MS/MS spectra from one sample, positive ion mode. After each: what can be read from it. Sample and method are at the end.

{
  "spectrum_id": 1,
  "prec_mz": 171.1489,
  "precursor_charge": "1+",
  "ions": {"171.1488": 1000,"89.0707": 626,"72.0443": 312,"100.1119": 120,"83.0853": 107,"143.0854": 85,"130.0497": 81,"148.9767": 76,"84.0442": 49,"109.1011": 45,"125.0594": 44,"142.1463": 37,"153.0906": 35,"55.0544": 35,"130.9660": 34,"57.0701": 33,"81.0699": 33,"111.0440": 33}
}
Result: Likely formula C9H18N2O ([M+H]+, ion C9H19N2O+). This scan alone may not settle the call. Retention time: 372 s.
Ranked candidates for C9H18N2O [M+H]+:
- 3-Cyclohexyl-1,1-dimethylurea, CN(C)C(=O)NC1CCCCC1 (22%)
- other (78%)
Peak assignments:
- 171.1488 = C9H19N2O+ precursor
- 109.1011 = C8H13+ loss of CH6N2O
- 100.1119 = C6H14N+ loss of C3H5NO
- 89.0707 = C3H9N2O+ loss of C6H10
- 84.0442 = C4H6NO+ loss of C5H13N
- 83.0853 = C6H11+ loss of C3H8N2O
- 81.0699 = C6H9+ loss of C3H10N2O
- 72.0443 = C3H6NO+ loss of C6H13N
- 57.0701 = C4H9+
- 55.0544 = C4H7+

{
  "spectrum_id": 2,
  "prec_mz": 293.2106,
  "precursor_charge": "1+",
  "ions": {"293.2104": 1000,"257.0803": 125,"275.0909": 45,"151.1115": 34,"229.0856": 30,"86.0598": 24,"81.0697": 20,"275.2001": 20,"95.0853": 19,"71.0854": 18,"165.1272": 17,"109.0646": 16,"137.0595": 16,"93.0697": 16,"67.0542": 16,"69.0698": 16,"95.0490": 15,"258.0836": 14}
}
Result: The ion is C18H29O3+. Retention time: 373 s.
Peak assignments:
- 293.2104 = C18H29O3+ precursor
- 275.2001 = C18H27O2+ loss of H2O
- 165.1272 = C11H17O+
- 151.1115 = C10H15O+
- 137.0595 = C8H9O2+
- 109.0646 = C7H9O+
- 95.0853 = C7H11+
- 95.0490 = C6H7O+
- 93.0697 = C7H9+
- 81.0697 = C6H9+
- 71.0854 = C5H11+
- 69.0698 = C5H9+
- 67.0542 = C5H7+

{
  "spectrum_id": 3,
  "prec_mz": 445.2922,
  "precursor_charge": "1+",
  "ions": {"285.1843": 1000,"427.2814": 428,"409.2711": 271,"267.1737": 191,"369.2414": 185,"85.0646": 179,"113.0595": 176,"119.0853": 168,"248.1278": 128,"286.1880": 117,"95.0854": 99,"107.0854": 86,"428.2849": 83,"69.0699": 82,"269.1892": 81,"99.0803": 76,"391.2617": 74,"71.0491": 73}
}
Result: Likely formula C27H40O5 ([M+H]+, ion C27H41O5+). Likely class: Steroids and steroid derivatives. Retention time: 376 s.
Peak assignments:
- 391.2617 = C27H35O2+ loss of 3 H2O
- 369.2414 = C24H33O3+ loss of C3H8O2
- 285.1843 = C19H25O2+
- 269.1892 = C19H25O+
- 267.1737 = C19H23O+
- 119.0853 = C9H11+
- 113.0595 = C6H9O2+
- 107.0854 = C8H11+
- 99.0803 = C6H11O+
- 95.0854 = C7H11+
- 85.0646 = C5H9O+
- 71.0491 = C4H7O+
- 69.0699 = C5H9+

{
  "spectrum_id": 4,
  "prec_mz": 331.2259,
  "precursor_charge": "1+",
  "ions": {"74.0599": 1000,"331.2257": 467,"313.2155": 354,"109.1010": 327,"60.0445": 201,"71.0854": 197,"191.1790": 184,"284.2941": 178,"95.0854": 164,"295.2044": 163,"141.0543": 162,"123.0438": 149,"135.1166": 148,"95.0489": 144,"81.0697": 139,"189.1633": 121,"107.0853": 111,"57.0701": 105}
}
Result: The ion is C21H31O3+. Likely class: Prenol lipids. Retention time: 379 s.
Peak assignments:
- 331.2257 = C21H31O3+ precursor
- 313.2155 = C21H29O2+ loss of H2O
- 295.2044 = C21H27O+ loss of 2 H2O
- 191.1790 = C14H23+
- 189.1633 = C14H21+
- 141.0543 = C7H9O3+
- 135.1166 = C10H15+
- 123.0438 = C7H7O2+
- 109.1010 = C8H13+
- 107.0853 = C8H11+
- 95.0854 = C7H11+
- 95.0489 = C6H7O+
- 81.0697 = C6H9+
- 71.0854 = C5H11+
- 57.0701 = C4H9+

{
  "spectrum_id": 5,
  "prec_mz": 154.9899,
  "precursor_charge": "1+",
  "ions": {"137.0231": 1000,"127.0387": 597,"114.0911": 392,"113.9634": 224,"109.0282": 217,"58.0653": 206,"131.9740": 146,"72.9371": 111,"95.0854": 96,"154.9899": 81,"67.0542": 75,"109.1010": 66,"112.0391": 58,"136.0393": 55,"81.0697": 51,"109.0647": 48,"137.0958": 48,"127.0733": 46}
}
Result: Likely iron adduct ion: FeC4H7N2O+. This scan alone may not settle the call. Retention time: 379 s.

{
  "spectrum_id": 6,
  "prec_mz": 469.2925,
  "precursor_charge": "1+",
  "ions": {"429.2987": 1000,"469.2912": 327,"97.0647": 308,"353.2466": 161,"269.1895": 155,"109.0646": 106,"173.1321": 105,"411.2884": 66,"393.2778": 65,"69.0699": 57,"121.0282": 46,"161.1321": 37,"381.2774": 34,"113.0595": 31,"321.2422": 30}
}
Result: Formula candidates: C29H41O5+ (100% of fragment height). Under C29H41O5+: assigned ions: 411.2884 C27H39O3+, 393.2778 C27H37O2+, 353.2466 C24H33O2+, 269.1895 C19H25O+, 173.1321 C13H17+, 121.0282 C7H5O2+, 109.0646 C7H9O+, 97.0647 C6H9O+, 69.0699 C5H9+. Retention time: 380 s.

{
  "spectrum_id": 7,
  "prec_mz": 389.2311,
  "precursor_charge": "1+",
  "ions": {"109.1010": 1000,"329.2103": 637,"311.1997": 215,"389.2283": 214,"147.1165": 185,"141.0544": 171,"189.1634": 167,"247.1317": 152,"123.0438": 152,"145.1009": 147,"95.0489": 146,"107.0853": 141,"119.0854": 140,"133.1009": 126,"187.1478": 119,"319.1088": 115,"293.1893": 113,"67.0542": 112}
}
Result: Likely formula C23H32O5 ([M+H]+, ion C23H33O5+). Likely class: Prenol lipids. Retention time: 380 s.
Ranked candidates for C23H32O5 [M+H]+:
- Tricycloalternarene b, CC(=O)OCC(C)=CCCC(C)C1=CCC2(C)OC3=C(CC12)C(=O)C(O)CC3 (11%)
- CC(=O)OC(C)(C)C=CCC(C)C1=CCC2(C)OC3=C(CC12)C(=O)C(O)CC3 (in silico) (4%)
- CC(=O)OCC(C)=CCCC(C)C1=CCC2(C)OC3=C(CC12)C(=O)CCC3O (in silico) (4%)
- other (81%)
Peak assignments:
- 389.2283 = C23H33O5+ precursor
- 329.2103 = C21H29O3+ loss of C2H4O2
- 311.1997 = C21H27O2+ loss of C2H6O3
- 293.1893 = C21H25O+ loss of C2H8O4
- 247.1317 = C15H19O3+
- 189.1634 = C14H21+
- 187.1478 = C14H19+
- 147.1165 = C11H15+
- 145.1009 = C11H13+
- 141.0544 = C7H9O3+
- 133.1009 = C10H13+
- 123.0438 = C7H7O2+
- 119.0854 = C9H11+
- 109.1010 = C8H13+
- 107.0853 = C8H11+
- 95.0489 = C6H7O+
- 67.0542 = C5H7+

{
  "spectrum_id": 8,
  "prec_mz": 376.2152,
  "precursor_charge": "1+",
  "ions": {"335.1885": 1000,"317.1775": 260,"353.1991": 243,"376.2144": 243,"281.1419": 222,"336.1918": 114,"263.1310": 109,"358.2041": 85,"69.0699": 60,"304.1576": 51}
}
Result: Fragments with one fitting formula: 69.0699 C5H9+. Formula candidates: C18H34NO5S+ (74% of fragment height). Retention time: 383 s.

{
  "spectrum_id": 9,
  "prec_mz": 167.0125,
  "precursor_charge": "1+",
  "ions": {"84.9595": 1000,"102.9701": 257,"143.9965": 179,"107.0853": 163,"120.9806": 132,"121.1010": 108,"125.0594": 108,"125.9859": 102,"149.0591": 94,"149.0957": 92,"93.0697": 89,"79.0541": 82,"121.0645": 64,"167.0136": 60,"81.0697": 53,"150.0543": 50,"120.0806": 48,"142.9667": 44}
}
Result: Likely calcium adduct ion: CaC5H7N2O2+. Retention time: 383 s.

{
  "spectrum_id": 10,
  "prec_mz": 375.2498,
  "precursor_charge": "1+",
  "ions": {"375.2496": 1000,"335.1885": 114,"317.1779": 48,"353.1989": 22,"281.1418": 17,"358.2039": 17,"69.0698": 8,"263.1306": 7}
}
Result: Best ion formula, uncertain: C21H36NaO4+. This ion alone may not settle the call. Retention time: 384 s.

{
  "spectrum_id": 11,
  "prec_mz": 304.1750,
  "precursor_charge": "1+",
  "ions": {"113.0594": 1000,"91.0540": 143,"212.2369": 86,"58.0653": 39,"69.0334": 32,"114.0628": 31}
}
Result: Tentatively C=C(C)C(=O)OCCOCCOCCOC(=O)C(=C)C or a related isomer (C14H22O6, [M+NH4]+). Retention time: 385 s.
Ranked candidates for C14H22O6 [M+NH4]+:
- C=C(C)C(=O)OCCOCCOCCOC(=O)C(=C)C (44%)
- other (56%)
Peak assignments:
- 113.0594 = C6H9O2+
- 91.0540 = C7H7+

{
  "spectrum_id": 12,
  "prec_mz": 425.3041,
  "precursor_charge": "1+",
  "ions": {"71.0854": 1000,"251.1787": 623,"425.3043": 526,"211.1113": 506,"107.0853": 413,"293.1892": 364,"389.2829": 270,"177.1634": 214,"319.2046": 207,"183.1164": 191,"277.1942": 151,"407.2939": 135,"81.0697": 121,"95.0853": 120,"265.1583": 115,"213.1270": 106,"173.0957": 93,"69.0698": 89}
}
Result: Best ion formula, uncertain: C28H41O3+. This scan alone may not settle the call. Retention time: 387 s.
Peak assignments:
- 425.3043 = C28H41O3+ precursor
- 407.2939 = C28H39O2+ loss of H2O
- 389.2829 = C28H37O+ loss of 2 H2O
- 293.1892 = C21H25O+
- 277.1942 = C21H25+
- 265.1583 = C19H21O+
- 251.1787 = C19H23+
- 213.1270 = C15H17O+
- 211.1113 = C15H15O+
- 183.1164 = C14H15+
- 177.1634 = C13H21+
- 173.0957 = C12H13O+
- 107.0853 = C8H11+
- 95.0853 = C7H11+
- 81.0697 = C6H9+
- 71.0854 = C5H11+
- 69.0698 = C5H9+

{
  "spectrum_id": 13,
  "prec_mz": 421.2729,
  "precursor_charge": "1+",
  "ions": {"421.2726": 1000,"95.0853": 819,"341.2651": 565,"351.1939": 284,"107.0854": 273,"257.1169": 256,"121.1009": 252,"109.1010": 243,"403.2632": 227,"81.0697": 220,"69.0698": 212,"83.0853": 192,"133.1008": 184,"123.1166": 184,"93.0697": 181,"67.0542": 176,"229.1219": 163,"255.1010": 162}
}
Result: The ion is C28H37O3+. This scan alone may not settle the call. Retention time: 388 s.
Peak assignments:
- 421.2726 = C28H37O3+ precursor
- 403.2632 = C28H35O2+ loss of H2O
- 351.1939 = C23H27O3+ loss of C5H10
- 257.1169 = C16H17O3+
- 255.1010 = C16H15O3+
- 229.1219 = C15H17O2+
- 133.1008 = C10H13+
- 123.1166 = C9H15+
- 109.1010 = C8H13+
- 107.0854 = C8H11+
- 95.0853 = C7H11+
- 93.0697 = C7H9+
- 83.0853 = C6H11+
- 81.0697 = C6H9+
- 69.0698 = C5H9+
- 67.0542 = C5H7+

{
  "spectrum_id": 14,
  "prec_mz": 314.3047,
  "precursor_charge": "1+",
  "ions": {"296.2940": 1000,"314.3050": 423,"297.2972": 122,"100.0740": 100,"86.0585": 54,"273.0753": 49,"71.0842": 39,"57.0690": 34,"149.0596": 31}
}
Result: The ion is C19H40NO2+. This scan alone may not settle the call. Retention time: 388 s.
Peak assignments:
- 314.3050 = C19H40NO2+ precursor
- 296.2940 = C19H38NO+ loss of H2O

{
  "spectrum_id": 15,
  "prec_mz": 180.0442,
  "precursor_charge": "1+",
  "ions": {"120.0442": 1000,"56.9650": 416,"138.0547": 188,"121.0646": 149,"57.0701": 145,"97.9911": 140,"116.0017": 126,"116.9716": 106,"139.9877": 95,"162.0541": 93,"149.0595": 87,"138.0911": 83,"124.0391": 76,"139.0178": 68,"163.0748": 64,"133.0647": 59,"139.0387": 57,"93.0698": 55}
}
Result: Fragments with one fitting formula: 57.0701 C4H9+. Retention time: 390 s.

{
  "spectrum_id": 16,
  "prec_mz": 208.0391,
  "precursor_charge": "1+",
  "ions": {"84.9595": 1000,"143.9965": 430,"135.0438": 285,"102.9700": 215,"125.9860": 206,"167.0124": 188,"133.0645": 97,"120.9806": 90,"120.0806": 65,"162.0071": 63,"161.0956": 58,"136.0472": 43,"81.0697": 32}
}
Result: Likely calcium adduct ion: CaC7H10N3O2+. This scan alone may not settle the call. Retention time: 391 s.

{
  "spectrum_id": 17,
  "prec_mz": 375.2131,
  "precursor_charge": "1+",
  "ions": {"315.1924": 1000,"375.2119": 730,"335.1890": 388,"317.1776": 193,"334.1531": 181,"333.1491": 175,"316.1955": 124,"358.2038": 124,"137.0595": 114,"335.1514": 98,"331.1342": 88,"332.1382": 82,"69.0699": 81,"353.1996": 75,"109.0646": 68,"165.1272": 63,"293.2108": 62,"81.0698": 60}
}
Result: Likely formula C20H32O5 ([M+Na]+, ion C20H32NaO5+). Retention time: 392 s.

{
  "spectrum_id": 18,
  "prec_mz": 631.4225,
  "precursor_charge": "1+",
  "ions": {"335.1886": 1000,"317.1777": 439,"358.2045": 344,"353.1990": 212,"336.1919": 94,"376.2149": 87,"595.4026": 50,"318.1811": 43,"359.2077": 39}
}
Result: Best ion formula, uncertain: C33H60NO10+. What was isolated is the M+1 isotope of that ion. Retention time: 392 s.

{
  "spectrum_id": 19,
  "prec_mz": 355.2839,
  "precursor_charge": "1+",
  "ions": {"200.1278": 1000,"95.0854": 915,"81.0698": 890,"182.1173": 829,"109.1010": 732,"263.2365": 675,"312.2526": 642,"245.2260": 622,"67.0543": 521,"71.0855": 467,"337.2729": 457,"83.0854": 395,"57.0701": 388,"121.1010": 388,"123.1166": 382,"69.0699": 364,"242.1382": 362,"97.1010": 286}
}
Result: The ion is C21H39O4+. Retention time: 393 s.
Peak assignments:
- 337.2729 = C21H37O3+ loss of H2O
- 263.2365 = C18H31O+ loss of C3H8O3
- 245.2260 = C18H29+
- 123.1166 = C9H15+
- 109.1010 = C8H13+
- 97.1010 = C7H13+
- 95.0854 = C7H11+
- 83.0854 = C6H11+
- 81.0698 = C6H9+
- 71.0855 = C5H11+
- 69.0699 = C5H9+
- 67.0543 = C5H7+
- 57.0701 = C4H9+

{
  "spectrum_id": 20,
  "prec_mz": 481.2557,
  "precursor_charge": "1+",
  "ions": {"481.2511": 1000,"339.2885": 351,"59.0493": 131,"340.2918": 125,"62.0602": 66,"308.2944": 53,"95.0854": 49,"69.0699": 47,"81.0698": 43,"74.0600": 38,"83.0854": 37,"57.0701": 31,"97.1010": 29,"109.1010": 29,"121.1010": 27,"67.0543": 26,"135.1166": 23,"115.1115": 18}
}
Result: Fragments with one fitting formula: 135.1166 C10H15+, 115.1115 C7H15O+, 109.1010 C8H13+, 97.1010 C7H13+, 95.0854 C7H11+, 83.0854 C6H11+, 81.0698 C6H9+, 74.0600 C3H8NO+, 69.0699 C5H9+, 67.0543 C5H7+, 62.0602 C2H8NO+, 59.0493 C3H7O+, 57.0701 C4H9+. Retention time: 393 s.

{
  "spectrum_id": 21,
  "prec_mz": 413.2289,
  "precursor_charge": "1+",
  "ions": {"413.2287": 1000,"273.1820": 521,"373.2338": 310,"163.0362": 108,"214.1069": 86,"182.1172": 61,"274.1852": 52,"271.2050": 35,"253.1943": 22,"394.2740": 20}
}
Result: Likely formula C23H34O5 ([M+Na]+, ion C23H34NaO5+). Retention time: 395 s.
Ranked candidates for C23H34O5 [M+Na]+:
- Tricycloalternarene D, CC(=O)COC(C)CCCC(C)C1=CCC2(C)OC3=C(CC12)C(=O)C(O)CC3 (42%)
- CC(=O)OCC(C)CCCC(C)C1=CCC2(C)OC3=C(CC12)C(=O)C(O)CC3 (10%)
- other (48%)
Peak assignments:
- 413.2287 = C23H34NaO5+ precursor
- 273.1820 = C16H26NaO2+
- 271.2050 = C19H27O+
- 253.1943 = C19H25+
- 163.0362 = C7H8NaO3+

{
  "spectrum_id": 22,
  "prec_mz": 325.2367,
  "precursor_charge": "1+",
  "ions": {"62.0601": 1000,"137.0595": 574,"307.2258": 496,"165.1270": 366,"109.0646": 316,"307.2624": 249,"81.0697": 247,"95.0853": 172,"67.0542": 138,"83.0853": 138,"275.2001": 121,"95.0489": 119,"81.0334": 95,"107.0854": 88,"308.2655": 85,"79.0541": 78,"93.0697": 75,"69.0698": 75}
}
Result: Likely formula C19H32O4 ([M+H]+, ion C19H33O4+). Retention time: 395 s.
Peak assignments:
- 307.2258 = C19H31O3+ loss of H2O
- 275.2001 = C18H27O2+ loss of CH6O2
- 165.1270 = C11H17O+
- 137.0595 = C8H9O2+
- 109.0646 = C7H9O+
- 107.0854 = C8H11+
- 95.0853 = C7H11+
- 95.0489 = C6H7O+
- 93.0697 = C7H9+
- 83.0853 = C6H11+
- 81.0697 = C6H9+
- 81.0334 = C5H5O+
- 79.0541 = C6H7+
- 69.0698 = C5H9+
- 67.0542 = C5H7+

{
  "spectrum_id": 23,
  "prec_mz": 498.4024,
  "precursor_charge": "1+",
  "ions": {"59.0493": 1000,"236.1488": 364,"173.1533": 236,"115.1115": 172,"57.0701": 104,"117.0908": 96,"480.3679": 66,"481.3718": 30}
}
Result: Fragments with one fitting formula: 173.1533 C10H21O2+, 117.0908 C6H13O2+, 115.1115 C7H15O+, 59.0493 C3H7O+, 57.0701 C4H9+. Retention time: 395 s.

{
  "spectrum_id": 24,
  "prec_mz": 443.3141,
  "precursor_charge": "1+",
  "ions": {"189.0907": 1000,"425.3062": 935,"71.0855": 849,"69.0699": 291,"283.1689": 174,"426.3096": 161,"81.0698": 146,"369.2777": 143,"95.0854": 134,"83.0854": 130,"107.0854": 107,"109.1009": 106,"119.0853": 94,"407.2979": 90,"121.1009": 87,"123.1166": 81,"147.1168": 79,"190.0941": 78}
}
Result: Likely formula C28H42O4 ([M+H]+, ion C28H43O4+). Retention time: 396 s.
Ranked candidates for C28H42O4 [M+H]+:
- CC(C)C(C)C1OC1C(C)C1CCC2C34C=CC5(CC(O)CCC5(C)C3=CCC12C)OO4 (12%)
- CC(C)C(C)C(O)C(O)C(C)C1CCC2C3=CC(=O)C4=CC(=O)CCC4(C)C3CCC21C (in silico) (9%)
- CC(C)C(C)C(O)C(O)C(C)C1CCC2C3=C(CCC21C)C1(C)CCC(=O)CC1=CC3=O (in silico) (3%)
- other (76%)
Peak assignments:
- 369.2777 = C25H37O2+ loss of C3H6O2
- 283.1689 = C19H23O2+
- 189.0907 = C12H13O2+
- 147.1168 = C11H15+
- 123.1166 = C9H15+
- 119.0853 = C9H11+
- 109.1009 = C8H13+
- 107.0854 = C8H11+
- 95.0854 = C7H11+
- 83.0854 = C6H11+
- 81.0698 = C6H9+
- 71.0855 = C5H11+
- 69.0699 = C5H9+

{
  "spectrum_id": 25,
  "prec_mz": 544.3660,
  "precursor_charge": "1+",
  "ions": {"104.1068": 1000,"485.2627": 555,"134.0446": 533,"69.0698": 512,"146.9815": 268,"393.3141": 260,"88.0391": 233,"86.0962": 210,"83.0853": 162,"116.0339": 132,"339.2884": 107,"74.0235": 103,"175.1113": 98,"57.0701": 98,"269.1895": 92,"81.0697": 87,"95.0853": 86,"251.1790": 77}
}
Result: Fragments with one fitting formula: 116.0339 C4H6NO3+, 104.1068 C5H14NO+, 95.0853 C7H11+, 88.0391 C3H6NO2+, 86.0962 C5H12N+, 83.0853 C6H11+, 81.0697 C6H9+, 74.0235 C2H4NO2+, 69.0698 C5H9+, 57.0701 C4H9+. Retention time: 397 s.

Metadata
Organism or sample type: Alternaria
MS platform: Q Exactive
Sample: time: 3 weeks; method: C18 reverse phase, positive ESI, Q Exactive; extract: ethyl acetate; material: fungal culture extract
Dataset: Chemical and Genetic Fungal Diversity
Repository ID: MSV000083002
